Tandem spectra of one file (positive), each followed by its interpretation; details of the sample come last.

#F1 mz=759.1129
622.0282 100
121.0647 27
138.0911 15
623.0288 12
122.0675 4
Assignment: By mass alone: 138.0911 C8H12NO+, 121.0647 C8H9O+. No confident formula. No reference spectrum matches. tR 24 s.

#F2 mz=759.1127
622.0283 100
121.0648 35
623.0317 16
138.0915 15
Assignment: By mass alone: 138.0915 C8H12NO+, 121.0648 C8H9O+. No confident formula. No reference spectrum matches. tR 34 s.

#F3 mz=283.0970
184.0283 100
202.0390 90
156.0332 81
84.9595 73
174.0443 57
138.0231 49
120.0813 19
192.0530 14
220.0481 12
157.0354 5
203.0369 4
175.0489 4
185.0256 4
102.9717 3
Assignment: Probably not a sample metabolite as such: calcium adduct ion, CaC11H19N2O4+. tR 74 s.

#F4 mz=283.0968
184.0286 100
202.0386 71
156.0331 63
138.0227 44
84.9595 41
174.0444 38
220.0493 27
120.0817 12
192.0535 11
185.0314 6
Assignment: Probably not a sample metabolite as such: calcium adduct ion, CaC11H19N2O4+. tR 81 s.

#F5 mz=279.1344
136.0759 100 C8H10NO+
116.0702 24 C5H10NO2+
119.0500 23 C8H7O+
120.0802 18 C8H10N+
91.0548 16 C7H7+
137.0792 13
70.0648 11 C4H8N+
132.0643 6
110.0696 6
129.0998 6
117.0752 5
123.0792 5
130.0839 4
92.0557 3
120.0539 3
Assignment: [M+H]+ of C14H18N2O4; a weak lead is tyrosyl-proline, NC(Cc1ccc(O)cc1)C(=O)N1CCCC1C(=O)O or something close to it. Class: Carboxylic acids and derivatives. tR 175 s.
Structure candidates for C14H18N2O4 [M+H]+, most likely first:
  tyrosyl-proline, NC(Cc1ccc(O)cc1)C(=O)N1CCCC1C(=O)O, p=0.54
  NC(Cc1ccccc1)C(=O)N1CC(O)CC1C(=O)O, p=0.04
  none of these, p=0.42

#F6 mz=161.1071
144.0807 100 C10H10N+ (loss of NH3)
143.0731 40 C10H9N+•
117.0693 24 C9H9+ (loss of CH4N2)
115.0541 16 C9H7+ (loss of CH6N2)
145.0838 12
91.0550 6 C7H7+ (loss of C3H6N2)
155.0594 5
103.0546 5 C8H7+ (loss of C2H6N2)
127.0548 5
142.0643 4
116.0574 4
72.0808 3
Assignment: Likely Tryptamine, NCCc1c[nH]c2ccccc12 (C10H12N2, [M+H]+). Class: Indoles and derivatives. tR 178 s.
Structure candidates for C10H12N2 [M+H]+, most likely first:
  Tryptamine, NCCc1c[nH]c2ccccc12, p=0.83
  none of these, p=0.17

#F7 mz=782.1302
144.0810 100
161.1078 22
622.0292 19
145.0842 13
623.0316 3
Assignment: By mass alone: 161.1078 C10H13N2+, 144.0810 C10H10N+. No confident formula. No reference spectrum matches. tR 178 s.

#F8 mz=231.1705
86.0969 100 C5H12N+
116.0707 63 C5H10NO2+
70.0653 28 C4H8N+
84.0816 10 C5H10N+
87.1013 7
110.0706 6
72.0814 6 C4H10N+
117.0753 4
130.0885 4
120.0804 4
126.1291 3
Assignment: [M+H]+ of C11H22N2O3; a weak lead is H-Ile-Val-OH, CCC(C)C(N)C(=O)NC(C(=O)O)C(C)C or something close to it. tR 181 s.
Structure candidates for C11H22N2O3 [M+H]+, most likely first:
  H-Ile-Val-OH, CCC(C)C(N)C(=O)NC(C(=O)O)C(C)C, p=0.11
  Leucylvaline, CC(C)CC(N)C(=O)NC(C(=O)O)C(C)C, p=0.09
  none of these, p=0.80

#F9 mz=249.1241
168.0804 100 C12H10N+ (loss of CH7NO3)
144.0809 99 C10H10N+
172.0754 92 C11H10NO+ (loss of C2H7NO2)
158.0963 68 C11H12N+ (loss of C2H5NO3)
143.0720 32
196.0763 28 C13H10NO+ (loss of 2 H2O + NH3)
169.0884 21 C12H11N+•
214.0866 21 C13H12NO2+ (loss of H2O + NH3)
156.0811 18 C11H10N+ (loss of C2H7NO3)
145.0870 17
154.0651 16 C11H8N+ (loss of C2H9NO3)
84.0812 16 C5H10N+
232.0959 15
167.0726 13 C12H9N+•
183.0677 13 C12H9NO+•
130.0656 13 C9H8N+
129.0697 13 C10H9+
184.0738 11
170.0970 10 C12H12N+ (loss of CH5NO3)
120.0792 9
157.0891 9
155.0637 8
160.0738 7
84.9608 7
147.1140 7
118.0648 7 C8H8N+
132.0810 7 C9H10N+
186.0907 7 C12H12NO+ (loss of CH5NO2)
197.0790 7
86.0958 6 C5H12N+
215.0876 6
187.0648 5
159.0974 5
95.0626 5
185.0796 5
94.0574 5
Assignment: C13H17N2O3+; most likely C13H16N2O3 as [M+H]+. No structure assigned. tR 186 s.
Structure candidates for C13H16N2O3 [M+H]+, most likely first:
  2-amino-3-[2-(2-hydroxyethyl)-1H-indol-3-yl]propanoic acid, NC(Cc1c(CCO)[nH]c2ccccc12)C(=O)O, p=0.26
  NC(CC12COCC1Nc1ccccc12)C(=O)O, p=0.06
  NC(CC12CCOC1Nc1ccccc12)C(=O)O, p=0.04
  NC(CC12OCCC1Nc1ccccc12)C(=O)O, p=0.04
  none of these, p=0.60

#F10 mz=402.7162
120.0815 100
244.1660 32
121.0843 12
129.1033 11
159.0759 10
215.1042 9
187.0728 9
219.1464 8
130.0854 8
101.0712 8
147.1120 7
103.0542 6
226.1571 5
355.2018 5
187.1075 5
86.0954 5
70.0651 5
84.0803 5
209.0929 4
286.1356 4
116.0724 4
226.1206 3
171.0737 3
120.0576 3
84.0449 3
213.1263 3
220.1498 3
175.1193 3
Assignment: By mass alone: 103.0542 C8H7+, 101.0712 C4H9N2O+. No confident formula. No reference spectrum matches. tR 187 s.

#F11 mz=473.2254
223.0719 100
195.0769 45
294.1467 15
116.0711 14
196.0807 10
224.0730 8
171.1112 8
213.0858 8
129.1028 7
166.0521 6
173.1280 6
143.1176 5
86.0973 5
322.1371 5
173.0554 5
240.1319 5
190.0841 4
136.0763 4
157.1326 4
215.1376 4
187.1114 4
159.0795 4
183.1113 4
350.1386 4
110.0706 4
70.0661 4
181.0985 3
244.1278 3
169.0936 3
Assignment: By mass alone: 143.1176 C7H15N2O+, 129.1028 C6H13N2O+, 116.0711 C5H10NO2+. No confident formula. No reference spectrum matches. tR 188 s.

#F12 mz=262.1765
120.0806 100 C8H10N+
253.1658 17
103.0544 14 C8H7+
70.0658 11 C4H8N+
86.0963 11 C5H12N+
175.1186 7
121.0835 7
112.0869 6 C5H10N3+
211.1528 6
116.0691 6
185.1056 4
138.0658 4 C6H8N3O+
110.0712 4
227.1019 4
115.0889 4
140.0817 4
143.0811 4
114.0548 4
169.1345 4
136.0722 4
130.0937 4
157.1036 3
84.0806 3
158.0965 3
72.0818 3
Assignment: Ion formula probably C11H24N3O4+. This ion alone may not settle the call. tR 192 s.

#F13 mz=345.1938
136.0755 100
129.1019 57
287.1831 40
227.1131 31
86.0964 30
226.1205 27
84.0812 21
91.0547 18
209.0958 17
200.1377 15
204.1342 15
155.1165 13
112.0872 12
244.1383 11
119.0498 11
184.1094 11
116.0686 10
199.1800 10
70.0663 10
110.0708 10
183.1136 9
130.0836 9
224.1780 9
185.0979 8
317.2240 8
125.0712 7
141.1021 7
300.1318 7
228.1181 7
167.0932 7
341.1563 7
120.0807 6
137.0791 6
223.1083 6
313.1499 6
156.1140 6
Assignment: By mass alone: 167.0932 C7H11N4O+, 141.1021 C7H13N2O+, 136.0755 C8H10NO+, 129.1019 C6H13N2O+, 125.0712 C6H9N2O+, 120.0807 C8H10N+, 112.0872 C5H10N3+, 91.0547 C7H7+, 86.0964 C5H12N+, 84.0812 C5H10N+. Commonly read as 136.0755 (tyrosine immonium), 91.0547 (benzyl or tropylium), 86.0964 (leucine or isoleucine immonium), though other structures fit. No confident formula. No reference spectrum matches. tR 192 s.

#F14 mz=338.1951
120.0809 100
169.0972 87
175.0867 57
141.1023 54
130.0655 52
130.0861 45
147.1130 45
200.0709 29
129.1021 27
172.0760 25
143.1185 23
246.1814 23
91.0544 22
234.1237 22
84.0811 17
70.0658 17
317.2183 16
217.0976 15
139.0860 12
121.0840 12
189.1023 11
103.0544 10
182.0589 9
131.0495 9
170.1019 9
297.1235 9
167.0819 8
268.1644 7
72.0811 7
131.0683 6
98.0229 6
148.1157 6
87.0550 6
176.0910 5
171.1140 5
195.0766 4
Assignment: By mass alone: 147.1130 C6H15N2O2+, 143.1185 C7H15N2O+, 141.1023 C7H13N2O+, 130.0861 C6H12NO2+, 130.0655 C9H8N+, 129.1021 C6H13N2O+, 120.0809 C8H10N+, 103.0544 C8H7+, 91.0544 C7H7+, 87.0550 C3H7N2O+, 84.0811 C5H10N+, 72.0811 C4H10N+. Commonly read as 130.0655 (indole methylene), 120.0809 (phenylalanine immonium), 91.0544 (benzyl or tropylium), though other structures fit. No confident formula. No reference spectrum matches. tR 200 s.

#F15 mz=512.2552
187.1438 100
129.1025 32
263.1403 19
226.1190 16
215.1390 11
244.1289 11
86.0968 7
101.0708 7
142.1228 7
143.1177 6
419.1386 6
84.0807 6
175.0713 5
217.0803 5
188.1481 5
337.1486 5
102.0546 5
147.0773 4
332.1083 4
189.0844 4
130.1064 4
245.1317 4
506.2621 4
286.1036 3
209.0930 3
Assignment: By mass alone: 143.1177 C7H15N2O+, 142.1228 C8H16NO+, 129.1025 C6H13N2O+, 101.0708 C4H9N2O+, 86.0968 C5H12N+, 84.0807 C5H10N+. No confident formula. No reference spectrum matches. tR 208 s.

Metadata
Source: Acinonyx jubatus
MS platform: maXis
Treatment: diet change to new meat diet
Time: Day 11
Material: feces
Method: C18 positive ESI maXis
Health: healthy
Title: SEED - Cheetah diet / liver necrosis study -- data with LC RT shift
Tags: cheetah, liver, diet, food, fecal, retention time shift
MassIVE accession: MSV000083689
